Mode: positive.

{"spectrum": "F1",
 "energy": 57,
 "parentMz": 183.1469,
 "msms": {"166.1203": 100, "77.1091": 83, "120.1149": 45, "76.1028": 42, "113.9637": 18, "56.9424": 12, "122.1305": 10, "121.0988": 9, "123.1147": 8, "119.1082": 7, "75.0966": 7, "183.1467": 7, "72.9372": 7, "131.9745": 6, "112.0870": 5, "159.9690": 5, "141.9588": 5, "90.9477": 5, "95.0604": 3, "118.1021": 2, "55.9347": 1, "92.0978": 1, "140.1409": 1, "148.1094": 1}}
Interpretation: Losses from the precursor: NH3 to 166.1203. Low-mass fragments fit 112.0870 C5H10N3+. Retention time: 8.8 min.

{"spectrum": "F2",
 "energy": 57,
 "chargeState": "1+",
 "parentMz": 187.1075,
 "msms": {"84.0808": [100, "C5H10N+"], "129.1018": [24, "C6H13N2O+ (C2H2O2 lost)"], "56.0496": [19, "C3H6N+"], "79.8598": 18, "50.3467": 16, "52.3226": 15, "91.2087": 15}}
Interpretation: Ion formula C8H15N2O3+; adduct and structure open. Confidence 0.99. Retention time: 8.3 min.

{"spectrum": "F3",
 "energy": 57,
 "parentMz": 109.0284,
 "msms": {"81.0335": [100, "C5H5O+ (CO lost)"], "53.0388": [67, "C4H5+ (C2O2 lost)"], "109.0282": [38, "C6H5O2+ precursor"], "64.0170": 5, "62.0588": 5}}
Interpretation: Likely formula C6H4O2 ([M+H]+, ion C6H5O2+). Confidence 0.74. Retention time: 9.5 min.
Structure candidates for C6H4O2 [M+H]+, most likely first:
- 5-oxocyclopenta-1,3-diene-1-carbaldehyde, O=CC1=CC=CC1=O 6%
- 1,2-Benzoquinone, O=C1C=CC=CC1=O 5%
- none of these 89%

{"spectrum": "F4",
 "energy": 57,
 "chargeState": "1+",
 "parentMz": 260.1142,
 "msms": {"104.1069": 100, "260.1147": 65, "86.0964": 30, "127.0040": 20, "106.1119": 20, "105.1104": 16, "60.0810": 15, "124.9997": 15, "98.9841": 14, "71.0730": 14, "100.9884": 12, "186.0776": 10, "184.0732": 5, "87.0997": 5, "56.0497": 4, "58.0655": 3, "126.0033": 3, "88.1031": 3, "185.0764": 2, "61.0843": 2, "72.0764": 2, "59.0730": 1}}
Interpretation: Low-mass fragments fit 104.1069 C5H14NO+, 86.0964 C5H12N+, 60.0810 C3H10N+. Possible markers: 104.1069 (choline). Retention time: 8.6 min.

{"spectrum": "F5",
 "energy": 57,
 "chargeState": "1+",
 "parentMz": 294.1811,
 "msms": {"84.0808": [100, "C5H10N+"], "294.1811": [29, "C15H24N3O3+ precursor"], "129.1023": [12, "C6H13N2O+"], "56.0497": [12, "C3H6N+"], "277.1545": [7, "C15H21N2O3+ (NH3 lost)"], "147.1128": 3, "101.1073": 2, "120.0805": 2, "130.0866": 2, "67.0544": 2, "167.0541": 1, "201.8044": 1}}
Interpretation: Tentatively Lysylphenylalanine, NCCCCC(N)C(=O)NC(Cc1ccccc1)C(=O)O or a related isomer (C15H23N3O3, [M+H]+). Confidence 0.59. Retention time: 9.1 min.
Structure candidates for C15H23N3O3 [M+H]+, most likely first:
- Lysylphenylalanine, NCCCCC(N)C(=O)NC(Cc1ccccc1)C(=O)O 59%
- phenylalanyllysine, NCCCCC(NC(=O)C(N)Cc1ccccc1)C(=O)O 6%
- none of these 35%

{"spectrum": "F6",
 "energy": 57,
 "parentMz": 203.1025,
 "msms": {"70.0652": [100, "C4H8N+"], "203.1026": [23, "C8H15N2O4+ precursor"], "116.0706": [19, "C5H10NO2+ (C3H5NO2 lost)"], "60.0446": [9, "C2H6NO+"], "185.0916": 1}}
Interpretation: Tentatively Ser-Pro, NC(CO)C(=O)N1CCCC1C(=O)O or a related isomer (C8H14N2O4, [M+H]+). Class: Carboxylic acids and derivatives. Confidence 0.70. Retention time: 8.6 min.
Structure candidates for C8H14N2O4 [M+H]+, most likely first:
- Ser-Pro, NC(CO)C(=O)N1CCCC1C(=O)O 70%
- none of these 30%

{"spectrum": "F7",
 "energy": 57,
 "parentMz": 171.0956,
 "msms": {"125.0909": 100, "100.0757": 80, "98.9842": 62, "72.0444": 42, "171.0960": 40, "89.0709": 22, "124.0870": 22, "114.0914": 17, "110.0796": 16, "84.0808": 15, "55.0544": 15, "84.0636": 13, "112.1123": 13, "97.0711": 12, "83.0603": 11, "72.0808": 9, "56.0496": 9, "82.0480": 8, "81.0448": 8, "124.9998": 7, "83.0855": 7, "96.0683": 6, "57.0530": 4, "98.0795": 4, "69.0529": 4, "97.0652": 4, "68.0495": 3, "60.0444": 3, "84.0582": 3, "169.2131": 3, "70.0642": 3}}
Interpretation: Ion formula C7H12N3O2+; adduct and structure open. Class: Carboxylic acids and derivatives. The selected precursor is its M+1 isotope peak. Confidence 0.98. The spectrum may be mixed. Retention time: 8.9 min.

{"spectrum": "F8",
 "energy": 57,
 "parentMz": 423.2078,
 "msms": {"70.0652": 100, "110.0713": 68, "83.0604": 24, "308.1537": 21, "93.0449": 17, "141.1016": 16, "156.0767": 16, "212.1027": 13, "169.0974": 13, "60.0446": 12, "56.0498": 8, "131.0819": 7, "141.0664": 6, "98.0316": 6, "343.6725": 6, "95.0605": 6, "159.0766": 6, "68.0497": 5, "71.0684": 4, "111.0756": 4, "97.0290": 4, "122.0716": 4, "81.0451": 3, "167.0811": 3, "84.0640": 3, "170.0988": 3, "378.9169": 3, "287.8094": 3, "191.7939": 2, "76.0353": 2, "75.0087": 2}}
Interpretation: Low-mass fragments fit 169.0974 C8H13N2O2+, 159.0766 C6H11N2O3+, 156.0767 C6H10N3O2+, 131.0819 C5H11N2O2+, 110.0713 C5H8N3+, 95.0605 C5H7N2+, 93.0449 C5H5N2+, 83.0604 C4H7N2+, 70.0652 C4H8N+, 60.0446 C2H6NO+, 56.0498 C3H6N+. Possible markers: 110.0713 (histidine immonium), 70.0652 (proline immonium). Retention time: 10.0 min.

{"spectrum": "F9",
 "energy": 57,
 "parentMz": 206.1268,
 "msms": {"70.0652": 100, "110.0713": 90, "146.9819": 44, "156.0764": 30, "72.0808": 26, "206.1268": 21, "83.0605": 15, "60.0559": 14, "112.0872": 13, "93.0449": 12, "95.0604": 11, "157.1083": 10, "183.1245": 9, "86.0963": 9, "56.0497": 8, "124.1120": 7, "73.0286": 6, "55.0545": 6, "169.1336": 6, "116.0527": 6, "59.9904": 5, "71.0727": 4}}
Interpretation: Low-mass fragments fit 169.1336 C9H17N2O+, 124.1120 C8H14N+, 112.0872 C5H10N3+, 110.0713 C5H8N3+, 95.0604 C5H7N2+, 86.0963 C5H12N+, 83.0605 C4H7N2+, 72.0808 C4H10N+, 70.0652 C4H8N+, 56.0497 C3H6N+, 55.0545 C4H7+. Possible markers: 110.0713 (histidine immonium), 70.0652 (proline immonium). Retention time: 9.9 min.

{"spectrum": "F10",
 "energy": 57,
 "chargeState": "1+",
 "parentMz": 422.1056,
 "msms": {"422.1058": [100, "C14H25KNO11+ precursor"], "100.0756": [14, "C5H10NO+"], "93.5831": 3, "67.4728": 2, "116.1800": 2, "68.7553": 2, "85.1487": 2, "59.3553": 2}}
Interpretation: Gal.beta.1-4GlcNAc, CC(=O)NC1C(O)OC(CO)C(OC2OC(CO)C(O)C(O)C2O)C1O or a close isomer (C14H25NO11, [M+K]+). Class: Organooxygen compounds. Another ion of the same compound would help confirm this. Confidence 0.92. Retention time: 8.4 min.

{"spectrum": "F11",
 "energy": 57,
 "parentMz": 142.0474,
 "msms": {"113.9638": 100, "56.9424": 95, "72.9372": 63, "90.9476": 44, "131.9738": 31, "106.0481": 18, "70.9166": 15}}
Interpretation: Ion formula C4H9NNaO3+; adduct and structure open. May be an in-source fragment. Some main peaks are unassigned, so the spectrum may be mixed. Retention time: 8.3 min.

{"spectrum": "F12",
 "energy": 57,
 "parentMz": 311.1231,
 "msms": {"136.0758": [100, "C8H10NO+"], "91.0543": [69, "C7H7+"], "311.1234": [23, "C14H19N2O6+ precursor"], "148.0601": [11, "C5H10NO4+"], "119.0488": [11, "C8H7O+"], "65.0387": [8, "C5H5+"], "84.0444": [6, "C4H6NO+"], "237.9971": 5}}
Interpretation: Likely tyrosylglutamic acid, NC(Cc1ccc(O)cc1)C(=O)NC(CCC(=O)O)C(=O)O or a close isomer (C14H18N2O6, [M+H]+). Class: Carboxylic acids and derivatives. Confidence 0.76. Retention time: 8.3 min.
Structure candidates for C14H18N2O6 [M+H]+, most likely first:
- tyrosylglutamic acid, NC(Cc1ccc(O)cc1)C(=O)NC(CCC(=O)O)C(=O)O 76%
- none of these 24%

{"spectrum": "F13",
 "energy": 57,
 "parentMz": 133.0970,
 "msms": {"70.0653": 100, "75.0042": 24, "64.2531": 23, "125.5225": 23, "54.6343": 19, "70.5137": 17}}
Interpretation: Ion formula C5H13N2O2+; adduct and structure open. This scan alone may not settle the call. Some main peaks are unassigned, so the spectrum may be mixed. Retention time: 9.8 min.

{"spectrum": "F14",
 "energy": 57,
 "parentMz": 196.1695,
 "msms": {"196.1695": [100, "C12H22NO+ precursor"], "55.0544": [6, "C4H7+"], "67.0543": [6, "C5H7+"], "81.0699": [6, "C6H9+"], "95.0855": [5, "C7H11+"], "128.0618": 4, "84.0443": [4, "C4H6NO+"], "79.0542": [2, "C6H7+"], "69.0699": [2, "C5H9+"], "83.0854": [1, "C6H11+"], "93.0699": [1, "C7H9+"], "70.0650": [1, "C4H8N+"], "56.0495": [1, "C3H6N+"], "91.0541": [1, "C7H7+"], "97.0119": 1, "98.0190": 1, "84.0807": [1, "C5H10N+"], "161.1313": 1, "97.0646": [1, "C6H9O+ (C6H13N lost)"], "55.0180": [1, "C3H3O+"], "179.0588": 1, "119.0855": [1, "C9H11+ (C3H11NO lost)"], "149.1323": [1, "C11H17+ (CH5NO lost)"], "97.1010": [1, "C7H13+ (C5H9NO lost)"], "178.1588": [1, "C12H20N+ (H2O lost)"], "105.0698": [1, "C8H9+ (C4H13NO lost)"], "190.2419": 1}}
Interpretation: Likely formula C12H21NO ([M+H]+, ion C12H22NO+). Confidence 0.73. Retention time: 8.5 min.
Structure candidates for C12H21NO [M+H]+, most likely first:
- 5-[(E)-oct-1-enyl]pyrrolidin-2-one, CCCCCCC=CC1CCC(=O)N1 16%
- none of these 84%

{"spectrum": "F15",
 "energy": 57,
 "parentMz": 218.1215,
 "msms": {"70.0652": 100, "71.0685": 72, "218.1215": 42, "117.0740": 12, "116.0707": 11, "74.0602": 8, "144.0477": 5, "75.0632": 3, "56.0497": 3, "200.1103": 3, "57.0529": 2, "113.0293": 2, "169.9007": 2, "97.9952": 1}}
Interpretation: Likely formula C9H16N2O4 ([M+H]+, ion C9H17N2O4+). Class: Carboxylic acids and derivatives. The selected precursor is its M+1 isotope peak. Confidence 0.93. Retention time: 8.3 min.

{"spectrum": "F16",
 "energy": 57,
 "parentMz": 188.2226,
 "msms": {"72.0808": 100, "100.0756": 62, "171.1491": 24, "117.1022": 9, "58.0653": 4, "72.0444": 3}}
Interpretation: Not annotated. The spectrum may be mixed. Retention time: 8.8 min.

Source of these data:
Source: Homo sapiens; Rickettsia parkeri
Instrument: Thermo Q Exactive HF hybrid Orbitrap
Sample metadata: time: 4 days; strain: A549; treatment: Rickettsia parkeri infection; material: A549 cells; genotype: Rickettsia parkeri & human
Title: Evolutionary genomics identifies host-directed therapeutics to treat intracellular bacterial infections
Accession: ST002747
